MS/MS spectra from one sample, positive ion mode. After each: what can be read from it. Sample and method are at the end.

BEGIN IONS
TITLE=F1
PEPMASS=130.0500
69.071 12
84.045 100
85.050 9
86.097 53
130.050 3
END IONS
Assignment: Likely Pyroglutamic acid, O=C1CCC(C(=O)O)N1 (C5H7NO3, [M+H]+). Class: Carboxylic acids and derivatives. Estimated probability 0.75. tR 25 s.
Chance of each structure for C5H7NO3 [M+H]+: Pyroglutamic acid, O=C1CCC(C(=O)O)N1, p=0.75; 4-hydroxy-2,3-dihydro-1H-pyrrole-2-carboxylic acid, O=C(O)C1CC(O)=CN1, p=0.06; not listed, p=0.19
Peak assignments: 130.050 = C5H8NO3+ (precursor); 84.045 = C4H6NO+ (loss of CH2O2)

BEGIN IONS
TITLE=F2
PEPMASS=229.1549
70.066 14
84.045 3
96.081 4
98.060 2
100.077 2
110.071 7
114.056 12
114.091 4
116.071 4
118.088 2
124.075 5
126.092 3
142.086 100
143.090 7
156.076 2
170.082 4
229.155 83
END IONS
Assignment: [M]+ of C11H21N2O3; best candidate, uncertain: Tmap, CC(C(=O)N1CCCC1C(=O)[O-])[N+](C)(C)C. Estimated probability 0.67. tR 26 s.
Chance of each structure: Tmap, CC(C(=O)N1CCCC1C(=O)[O-])[N+](C)(C)C as [M]+, p=0.67; C[N+](C)(C)CCC(=O)N1CCCC1C(=O)O as [M]+ (in silico), p=0.03; not listed, p=0.30
Peak assignments: 229.155 = C11H21N2O3+ (precursor); 170.082 = C8H12NO3+ (loss of C3H9N); 142.086 = C7H12NO2+ (loss of C4H9NO); 124.075 = C7H10NO+ (loss of C4H11NO2); 96.081 = C6H10N+ (loss of C5H11NO3); 70.066 = C4H8N+ (loss of C7H13NO3)

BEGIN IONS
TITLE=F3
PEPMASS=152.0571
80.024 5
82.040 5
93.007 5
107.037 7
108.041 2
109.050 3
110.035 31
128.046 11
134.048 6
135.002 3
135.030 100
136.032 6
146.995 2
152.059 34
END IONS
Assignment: Composition C5H6N5O+; not identified further. Class: Imidazopyrimidines. This scan alone may not settle the call. Estimated probability 0.98. tR 35 s.
Peak assignments: 135.030 = C5H3N4O+ (loss of NH3); 110.035 = C4H4N3O+ (loss of CH2N2); 82.040 = C3H4N3+ (loss of C2H2N2O); 80.024 = C3H2N3+ (loss of C2H4N2O)

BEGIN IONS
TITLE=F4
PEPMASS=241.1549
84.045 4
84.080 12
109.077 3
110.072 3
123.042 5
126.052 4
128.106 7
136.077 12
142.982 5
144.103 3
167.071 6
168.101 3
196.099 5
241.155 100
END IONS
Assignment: Composition C12H21N2O3+; not identified further. This scan alone may not settle the call. Estimated probability 0.93. tR 39 s.
Peak assignments: 241.155 = C12H21N2O3+ (precursor); 167.071 = C9H11O3+ (loss of C3H10N2); 144.103 = C7H14NO2+ (loss of C5H7NO); 136.077 = C8H10NO+ (loss of C4H11NO2); 84.080 = C5H10N+ (loss of C7H11NO3); 84.045 = C4H6NO+ (loss of C8H15NO2)

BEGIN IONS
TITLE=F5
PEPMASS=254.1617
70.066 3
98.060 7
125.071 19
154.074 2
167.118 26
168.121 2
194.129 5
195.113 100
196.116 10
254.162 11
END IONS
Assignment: Tentatively Verpacamide A, NC(N)=NCCCC1NC(=O)C2CCCN2C1=O or a related isomer (C11H19N5O2, [M+H]+). Estimated probability 0.68. tR 40 s.
Chance of each structure for C11H19N5O2 [M+H]+: Verpacamide A, NC(N)=NCCCC1NC(=O)C2CCCN2C1=O, p=0.68; not listed, p=0.32
Peak assignments: 254.162 = C11H20N5O2+ (precursor); 195.113 = C10H15N2O2+ (loss of CH5N3); 194.129 = C10H16N3O+ (loss of CH4N2O); 167.118 = C9H15N2O+ (loss of C2H5N3O); 125.071 = C6H9N2O+ (loss of C5H11N3O); 98.060 = C5H8NO+ (loss of C6H12N4O)

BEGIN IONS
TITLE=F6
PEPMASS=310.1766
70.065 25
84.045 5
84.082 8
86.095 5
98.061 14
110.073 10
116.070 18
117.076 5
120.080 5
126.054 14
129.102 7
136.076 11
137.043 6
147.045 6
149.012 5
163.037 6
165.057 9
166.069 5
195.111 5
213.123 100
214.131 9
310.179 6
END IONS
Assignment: Likely Pro-Pro-Pro, O=C(O)C1CCCN1C(=O)C1CCCN1C(=O)C1CCCN1 or a close isomer (C15H23N3O4, [M+H]+). Class: Polypeptides. Estimated probability 0.73. tR 40 s.
Chance of each structure for C15H23N3O4 [M+H]+: Pro-Pro-Pro, O=C(O)C1CCCN1C(=O)C1CCCN1C(=O)C1CCCN1, p=0.73; not listed, p=0.27
Peak assignments: 310.179 = C15H24N3O4+ (precursor); 213.123 = C10H17N2O3+ (loss of C5H7NO); 136.076 = C8H10NO+ (loss of C7H14N2O3); 129.102 = C6H13N2O+ (loss of C9H11NO3); 126.054 = C6H8NO2+ (loss of C9H16N2O2); 116.070 = C5H10NO2+ (loss of C10H14N2O2); 98.061 = C5H8NO+; 84.045 = C4H6NO+; 70.065 = C4H8N+

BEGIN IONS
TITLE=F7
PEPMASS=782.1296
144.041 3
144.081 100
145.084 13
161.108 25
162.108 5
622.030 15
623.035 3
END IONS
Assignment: Small ions: 161.108 C10H13N2+, 144.081 C10H10N+. tR 123 s.

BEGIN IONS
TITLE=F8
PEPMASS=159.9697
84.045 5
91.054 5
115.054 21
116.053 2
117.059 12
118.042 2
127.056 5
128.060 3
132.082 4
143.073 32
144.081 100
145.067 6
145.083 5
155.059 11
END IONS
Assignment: Unknown. tR 127 s.

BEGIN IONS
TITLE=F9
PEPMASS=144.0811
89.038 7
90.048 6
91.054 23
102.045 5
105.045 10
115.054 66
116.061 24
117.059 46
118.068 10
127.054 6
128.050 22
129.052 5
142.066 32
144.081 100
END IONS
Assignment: Composition C10H10N+; not identified further. tR 129 s.

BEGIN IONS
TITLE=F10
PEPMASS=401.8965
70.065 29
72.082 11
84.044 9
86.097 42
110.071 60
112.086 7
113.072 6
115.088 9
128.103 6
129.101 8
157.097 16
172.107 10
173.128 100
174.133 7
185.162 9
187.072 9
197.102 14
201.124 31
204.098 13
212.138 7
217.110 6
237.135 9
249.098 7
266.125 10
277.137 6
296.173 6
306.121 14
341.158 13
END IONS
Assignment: Small ions: 157.097 C7H13N2O2+, 110.071 C5H8N3+, 86.097 C5H12N+, 70.065 C4H8N+. Possible markers: 110.071 (histidine immonium), 86.097 (leucine or isoleucine immonium), 70.065 (proline immonium). tR 139 s.

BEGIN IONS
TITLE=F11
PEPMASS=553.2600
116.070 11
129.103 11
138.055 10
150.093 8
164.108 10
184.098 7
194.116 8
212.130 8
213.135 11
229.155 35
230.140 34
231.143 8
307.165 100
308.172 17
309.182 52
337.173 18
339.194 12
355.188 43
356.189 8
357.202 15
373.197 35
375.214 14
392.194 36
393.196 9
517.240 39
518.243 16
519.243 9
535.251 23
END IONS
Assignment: Best ion formula, uncertain: C23H41N2O13+. Estimated probability 0.52. tR 146 s.
Peak assignments: 535.251 = C23H39N2O12+ (loss of H2O); 517.240 = C23H37N2O11+ (loss of 2 H2O); 392.194 = C20H28N2O6+•; 375.214 = C17H31N2O7+ (loss of C6H10O6); 373.197 = C17H29N2O7+ (loss of C6H12O6); 357.202 = C17H29N2O6+ (loss of C6H12O7); 355.188 = C17H27N2O6+ (loss of C6H14O7); 309.182 = C16H25N2O4+; 230.140 = C11H20NO4+; 229.155 = C11H21N2O3+; 184.098 = C9H14NO3+; 164.108 = C10H14NO+; 138.055 = C7H8NO2+; 129.103 = C6H13N2O+; 116.070 = C5H10NO2+

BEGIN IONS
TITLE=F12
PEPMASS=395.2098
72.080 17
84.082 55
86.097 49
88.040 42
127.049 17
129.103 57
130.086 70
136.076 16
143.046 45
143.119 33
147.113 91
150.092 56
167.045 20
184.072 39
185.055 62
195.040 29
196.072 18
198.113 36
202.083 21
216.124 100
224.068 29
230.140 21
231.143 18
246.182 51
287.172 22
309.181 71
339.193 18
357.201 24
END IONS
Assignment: Small ions: 150.092 C9H12NO+, 147.113 C6H15N2O2+, 143.046 C5H7N2O3+, 136.076 C8H10NO+, 129.103 C6H13N2O+, 88.040 C3H6NO2+, 86.097 C5H12N+, 72.080 C4H10N+. Possible markers: 136.076 (tyrosine immonium). tR 147 s.

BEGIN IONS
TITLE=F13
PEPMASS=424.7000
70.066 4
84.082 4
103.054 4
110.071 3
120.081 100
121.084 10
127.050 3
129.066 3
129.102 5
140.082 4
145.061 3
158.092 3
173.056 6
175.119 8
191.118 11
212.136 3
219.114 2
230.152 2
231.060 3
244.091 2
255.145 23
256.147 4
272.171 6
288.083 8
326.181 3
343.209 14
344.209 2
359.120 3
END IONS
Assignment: Small ions: 173.056 C6H9N2O4+, 120.081 C8H10N+. Possible markers: 120.081 (phenylalanine immonium). tR 149 s.

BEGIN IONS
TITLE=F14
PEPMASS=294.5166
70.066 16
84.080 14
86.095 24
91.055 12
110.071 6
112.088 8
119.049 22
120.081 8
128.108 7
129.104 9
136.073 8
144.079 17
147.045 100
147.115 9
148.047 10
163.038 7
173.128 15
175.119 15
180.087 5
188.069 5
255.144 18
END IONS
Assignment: Small ions: 91.055 C7H7+, 70.066 C4H8N+. Possible markers: 70.066 (proline immonium). tR 151 s.

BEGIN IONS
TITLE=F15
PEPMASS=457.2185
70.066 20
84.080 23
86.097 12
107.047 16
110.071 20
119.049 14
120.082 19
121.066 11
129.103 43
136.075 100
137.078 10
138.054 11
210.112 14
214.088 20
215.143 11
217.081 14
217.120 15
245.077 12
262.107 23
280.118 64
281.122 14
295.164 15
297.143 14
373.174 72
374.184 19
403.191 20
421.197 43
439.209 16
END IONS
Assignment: Losses from the precursor: H2O to 439.209, 2 H2O to 421.197. Small ions: 110.071 C5H8N3+, 86.097 C5H12N+. Possible markers: 110.071 (histidine immonium). tR 154 s.

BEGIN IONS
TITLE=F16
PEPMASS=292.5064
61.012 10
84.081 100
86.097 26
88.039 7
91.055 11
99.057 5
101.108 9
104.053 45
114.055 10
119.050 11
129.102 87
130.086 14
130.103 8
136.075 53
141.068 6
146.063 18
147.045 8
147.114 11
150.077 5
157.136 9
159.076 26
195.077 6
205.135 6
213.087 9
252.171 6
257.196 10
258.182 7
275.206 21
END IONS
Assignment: Small ions: 91.055 C7H7+, 86.097 C5H12N+, 84.081 C5H10N+. Possible markers: 86.097 (leucine or isoleucine immonium), 84.081 (lysine or pipecolate immonium). tR 157 s.

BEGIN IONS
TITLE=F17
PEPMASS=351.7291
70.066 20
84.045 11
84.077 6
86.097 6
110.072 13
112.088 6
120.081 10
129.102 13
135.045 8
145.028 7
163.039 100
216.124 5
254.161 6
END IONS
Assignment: Small ions: 129.102 C6H13N2O+, 120.081 C8H10N+, 86.097 C5H12N+, 84.045 C4H6NO+. tR 158 s.

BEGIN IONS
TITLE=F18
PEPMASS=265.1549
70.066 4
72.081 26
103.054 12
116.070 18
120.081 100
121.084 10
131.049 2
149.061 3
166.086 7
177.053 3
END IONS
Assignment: Likely formula C14H20N2O3 ([M+H]+, ion C14H21N2O3+). Estimated probability 0.98. tR 160 s.
Chance of each structure for C14H20N2O3 [M+H]+: Valylphenylalanine, CC(C)C(N)C(=O)NC(Cc1ccccc1)C(=O)O, p=0.10; not listed, p=0.90
Peak assignments: 166.086 = C9H12NO2+ (loss of C5H9NO); 120.081 = C8H10N+ (loss of C6H11NO3); 116.070 = C5H10NO2+ (loss of C9H11NO); 103.054 = C8H7+ (loss of C6H14N2O3); 72.081 = C4H10N+ (loss of C10H11NO3)

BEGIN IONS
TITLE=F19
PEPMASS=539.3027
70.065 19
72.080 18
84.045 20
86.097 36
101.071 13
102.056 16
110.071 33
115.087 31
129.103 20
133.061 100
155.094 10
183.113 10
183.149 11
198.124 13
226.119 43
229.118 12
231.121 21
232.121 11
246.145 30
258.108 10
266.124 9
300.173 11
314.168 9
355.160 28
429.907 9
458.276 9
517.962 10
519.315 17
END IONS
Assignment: Small ions: 129.103 C6H13N2O+, 115.087 C5H11N2O+, 110.071 C5H8N3+, 102.056 C4H8NO2+, 101.071 C4H9N2O+, 86.097 C5H12N+, 84.045 C4H6NO+, 72.080 C4H10N+, 70.065 C4H8N+. Possible markers: 110.071 (histidine immonium), 86.097 (leucine or isoleucine immonium), 84.045 (glutamate or glutamine fragment). tR 161 s.

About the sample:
Source given for the study: food metagenome
Mass spectrometer: maXis
Preparation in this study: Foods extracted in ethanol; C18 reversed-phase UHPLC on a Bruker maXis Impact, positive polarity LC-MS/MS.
Dose: 10x dilution
Extract: ethanol
Method: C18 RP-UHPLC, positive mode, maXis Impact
Material: food
Title: FOOD Project - Plate 1
Tags: Global FoodOmics, plate_1, simple and complex
MassIVE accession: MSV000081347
